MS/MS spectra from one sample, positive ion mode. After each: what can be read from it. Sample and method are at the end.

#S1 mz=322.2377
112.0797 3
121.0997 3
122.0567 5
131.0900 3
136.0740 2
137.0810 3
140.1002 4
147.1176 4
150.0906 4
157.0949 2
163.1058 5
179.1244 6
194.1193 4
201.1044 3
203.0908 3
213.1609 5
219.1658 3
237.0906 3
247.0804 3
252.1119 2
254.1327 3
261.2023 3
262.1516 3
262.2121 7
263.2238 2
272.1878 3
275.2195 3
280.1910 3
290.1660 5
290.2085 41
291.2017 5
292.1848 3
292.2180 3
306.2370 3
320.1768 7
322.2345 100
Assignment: Ion formula probably C19H32NO3+. Eluted at 4.5 min.

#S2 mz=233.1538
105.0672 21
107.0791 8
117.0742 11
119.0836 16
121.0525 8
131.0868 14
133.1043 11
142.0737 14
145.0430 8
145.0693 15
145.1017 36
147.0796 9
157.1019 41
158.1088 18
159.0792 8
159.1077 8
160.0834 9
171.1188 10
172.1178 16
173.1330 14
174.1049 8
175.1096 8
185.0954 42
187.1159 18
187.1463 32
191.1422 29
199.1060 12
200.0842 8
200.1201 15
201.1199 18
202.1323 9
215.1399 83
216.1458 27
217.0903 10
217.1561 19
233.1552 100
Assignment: Precursor loses C2H2O to 191.1422, C2H4O2 to 173.1330. Fragments with one fitting formula: 173.1330 C13H17+, 157.1019 C12H13+, 145.1017 C11H13+. Eluted at 4.6 min.

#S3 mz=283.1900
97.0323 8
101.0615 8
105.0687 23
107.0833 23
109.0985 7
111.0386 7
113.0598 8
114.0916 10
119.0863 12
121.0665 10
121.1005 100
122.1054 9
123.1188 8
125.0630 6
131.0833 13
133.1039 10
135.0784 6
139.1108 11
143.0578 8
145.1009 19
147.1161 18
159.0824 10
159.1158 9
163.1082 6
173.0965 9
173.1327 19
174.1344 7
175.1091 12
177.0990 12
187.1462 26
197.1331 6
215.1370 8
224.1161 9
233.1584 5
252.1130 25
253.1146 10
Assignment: Likely formula C16H26O4 ([M+H]+, ion C16H27O4+). Confidence 0.75. Eluted at 4.7 min.
Peaks: m/z 105.0687 C8H9+ (loss of C8H18O4) | m/z 113.0598 C6H9O2+ (loss of C10H18O2) | m/z 119.0863 C9H11+ (loss of C7H16O4) | m/z 121.1005 C9H13+ (loss of C7H14O4) | m/z 139.1108 C9H15O+ (loss of C7H12O3) | m/z 145.1009 C11H13+ (loss of C5H14O4) | m/z 147.1161 C11H15+ (loss of C5H12O4) | m/z 173.1327 C13H17+ (loss of C3H10O4) | m/z 187.1462 C14H19+ (loss of C2H8O4) | m/z 197.1331 C15H17+ (loss of CH10O4)

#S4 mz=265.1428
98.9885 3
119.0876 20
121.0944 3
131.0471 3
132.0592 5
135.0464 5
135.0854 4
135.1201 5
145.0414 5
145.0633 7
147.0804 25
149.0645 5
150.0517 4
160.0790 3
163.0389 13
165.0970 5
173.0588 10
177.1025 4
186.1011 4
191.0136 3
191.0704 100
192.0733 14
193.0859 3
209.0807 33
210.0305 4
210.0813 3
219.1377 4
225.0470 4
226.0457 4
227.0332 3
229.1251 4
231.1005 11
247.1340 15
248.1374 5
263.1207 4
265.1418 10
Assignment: Likely formula C15H20O4 ([M+H]+, ion C15H21O4+). Confidence 0.90. Eluted at 4.7 min.
Peaks: m/z 145.0633 C10H9O+ (loss of C5H12O3) | m/z 147.0804 C10H11O+ (loss of C5H10O3) | m/z 163.0389 C9H7O3+ (loss of C6H14O) | m/z 191.0704 C11H11O3+ (loss of C4H10O) | m/z 209.0807 C11H13O4+ (loss of C4H8) | m/z 231.1005 C14H15O3+ (loss of CH6O) | m/z 247.1340 C15H19O3+ (loss of H2O) | m/z 265.1418 precursor
Structure candidates for C15H20O4 [M+H]+, most likely first: 11% Hulupinic acid, CC(C)=CCC1(CC=C(C)C)C(=O)C(O)=C(O)C1=O | 89% none of these

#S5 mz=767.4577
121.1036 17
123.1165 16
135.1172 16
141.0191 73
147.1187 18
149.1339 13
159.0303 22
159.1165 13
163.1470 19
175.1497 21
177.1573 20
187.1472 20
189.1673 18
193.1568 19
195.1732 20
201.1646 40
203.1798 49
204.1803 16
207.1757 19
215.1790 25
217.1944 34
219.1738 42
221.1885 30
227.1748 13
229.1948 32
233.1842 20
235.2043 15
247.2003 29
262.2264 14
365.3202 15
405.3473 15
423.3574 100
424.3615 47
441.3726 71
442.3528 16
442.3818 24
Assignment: [M+H]+ of C41H66O13; probably Soyasaponin IV, CC1(C)CC(O)C2(C)CCC3(C)C(=CCC4C5(C)CCC(OC6OC(C(=O)O)C(O)C(O)C6OC6OCC(O)C(O)C6O)C(C)(CO)C5CCC43C)C2C1 or a near isomer. Confidence 0.81. Eluted at 4.9 min.
Peaks: m/z 123.1165 C9H15+ | m/z 135.1172 C10H15+ | m/z 159.1165 C12H15+ | m/z 163.1470 C12H19+ | m/z 187.1472 C14H19+ | m/z 193.1568 C13H21O+ | m/z 195.1732 C13H23O+ | m/z 201.1646 C15H21+ | m/z 203.1798 C15H23+ | m/z 215.1790 C16H23+ | m/z 217.1944 C16H25+ | m/z 219.1738 C15H23O+ | m/z 221.1885 C15H25O+ | m/z 229.1948 C17H25+ | m/z 235.2043 C16H27O+ | m/z 365.3202 C27H41+ | m/z 405.3473 C30H45+ | m/z 423.3574 C30H47O+ | m/z 441.3726 C30H49O2+
Structure candidates for C41H66O13 [M+H]+, most likely first: 30% Soyasaponin IV, CC1(C)CC(O)C2(C)CCC3(C)C(=CCC4C5(C)CCC(OC6OC(C(=O)O)C(O)C(O)C6OC6OCC(O)C(O)C6O)C(C)(CO)C5CCC43C)C2C1 | 5% CC1(C)CC(O)C2(C)CCC3(C)C(=CCC4C5(C)CCC(OC6OC(C(=O)O)C(O)C(O)C6OC6OC(CO)C(O)C6O)C(C)(CO)C5CCC43C)C2C1 | 65% none of these

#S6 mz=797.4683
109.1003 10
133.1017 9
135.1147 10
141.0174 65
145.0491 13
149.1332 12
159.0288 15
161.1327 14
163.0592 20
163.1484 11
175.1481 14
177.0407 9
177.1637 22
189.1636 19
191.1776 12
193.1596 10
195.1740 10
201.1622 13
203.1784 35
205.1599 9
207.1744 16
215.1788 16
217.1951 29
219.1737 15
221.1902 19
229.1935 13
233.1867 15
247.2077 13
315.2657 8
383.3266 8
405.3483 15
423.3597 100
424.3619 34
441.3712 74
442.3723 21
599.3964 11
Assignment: Tentatively Soyasaponin III, CC1(C)CC(O)C2(C)CCC3(C)C(=CCC4C5(C)CCC(OC6OC(C(=O)O)C(O)C(O)C6OC6OC(CO)C(O)C(O)C6O)C(C)(CO)C5CCC43C)C2C1 or a related isomer (C42H68O14, [M+H]+). Likely class: Prenol lipids. Confidence 0.69. Eluted at 5.0 min.
Peaks: m/z 109.1003 C8H13+ | m/z 133.1017 C10H13+ | m/z 141.0174 C6H5O4+ | m/z 145.0491 C6H9O4+ | m/z 149.1332 C11H17+ | m/z 159.0288 C6H7O5+ | m/z 161.1327 C12H17+ | m/z 163.0592 C6H11O5+ | m/z 163.1484 C12H19+ | m/z 175.1481 C13H19+ | m/z 177.1637 C13H21+ | m/z 189.1636 C14H21+ | m/z 191.1776 C14H23+ | m/z 193.1596 C13H21O+ | m/z 195.1740 C13H23O+ | m/z 201.1622 C15H21+ | m/z 203.1784 C15H23+ | m/z 207.1744 C14H23O+ | m/z 215.1788 C16H23+ | m/z 217.1951 C16H25+ | m/z 219.1737 C15H23O+ | m/z 221.1902 C15H25O+ | m/z 229.1935 C17H25+ | m/z 315.2657 C22H35O+ | m/z 383.3266 C27H43O+ | m/z 405.3483 C30H45+ | m/z 423.3597 C30H47O+ | m/z 441.3712 C30H49O2+
Structure candidates for C42H68O14 [M+H]+, most likely first: 69% Soyasaponin III, CC1(C)CC(O)C2(C)CCC3(C)C(=CCC4C5(C)CCC(OC6OC(C(=O)O)C(O)C(O)C6OC6OC(CO)C(O)C(O)C6O)C(C)(CO)C5CCC43C)C2C1 | 7% CC1(C)CC2C3=CCC4C5(C)CCC(OC6OC(C(=O)O)C(O)C(O)C6OC6OC(CO)C(O)C(O)C6O)C(C)(CO)C5CCC4(C)C3(C)CCC2(C)CC1O | 24% none of these

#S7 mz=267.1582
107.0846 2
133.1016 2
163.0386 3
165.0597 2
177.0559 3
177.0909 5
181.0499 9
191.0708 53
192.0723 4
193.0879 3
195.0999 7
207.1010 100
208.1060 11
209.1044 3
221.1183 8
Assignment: Likely formula C15H22O4 ([M+H]+, ion C15H23O4+). Confidence 0.90. Eluted at 5.0 min.
Peaks: m/z 177.0909 C11H13O2+ (loss of C4H10O2) | m/z 181.0499 C9H9O4+ (loss of C6H14) | m/z 195.0999 C11H15O3+ (loss of C4H8O) | m/z 207.1010 C12H15O3+ (loss of C3H8O) | m/z 221.1183 C13H17O3+ (loss of C2H6O)

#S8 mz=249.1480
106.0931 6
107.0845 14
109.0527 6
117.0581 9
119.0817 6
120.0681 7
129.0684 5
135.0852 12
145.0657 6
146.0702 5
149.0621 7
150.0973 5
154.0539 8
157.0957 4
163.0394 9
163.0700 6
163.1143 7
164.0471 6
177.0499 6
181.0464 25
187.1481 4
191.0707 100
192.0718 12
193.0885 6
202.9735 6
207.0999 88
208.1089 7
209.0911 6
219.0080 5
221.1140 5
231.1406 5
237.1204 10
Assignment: Likely formula C15H20O3 ([M+H]+, ion C15H21O3+). Confidence 0.78. Eluted at 5.0 min.
Peaks: m/z 107.0845 C8H11+ (loss of C7H10O3) | m/z 129.0684 C10H9+ (loss of C5H12O3) | m/z 163.0394 C9H7O3+ (loss of C6H14) | m/z 187.1481 C14H19+ (loss of CH2O3) | m/z 191.0707 C11H11O3+ (loss of C4H10) | m/z 207.0999 C12H15O3+ (loss of C3H6)
Structure candidates for C15H20O3 [M+H]+, most likely first: 14% 5-methoxy-2,2-dimethyl-7-propan-2-yloxychromene, COc1cc(OC(C)C)cc2c1C=CC(C)(C)O2 | 9% 6-methoxy-2,2-dimethyl-7-propan-2-yloxychromene, COc1cc2c(cc1OC(C)C)OC(C)(C)C=C2 | 6% 8-methoxy-2,2-dimethyl-7-propoxychromene, CCCOc1ccc2c(c1OC)OC(C)(C)C=C2 | 5% 8-methoxy-2,2-dimethyl-7-propan-2-yloxychromene, COc1c(OC(C)C)ccc2c1OC(C)(C)C=C2 | 3% 7-methoxy-2,2-dimethyl-6-propan-2-yloxychromene, COc1cc2c(cc1OC(C)C)C=CC(C)(C)O2 | 63% none of these

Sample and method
Source given for the study: animalia
Acquired on: maXis
Preparation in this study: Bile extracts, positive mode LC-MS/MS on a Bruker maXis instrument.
Method: positive mode LC-MS/MS, maXis
Material: bile
Dataset: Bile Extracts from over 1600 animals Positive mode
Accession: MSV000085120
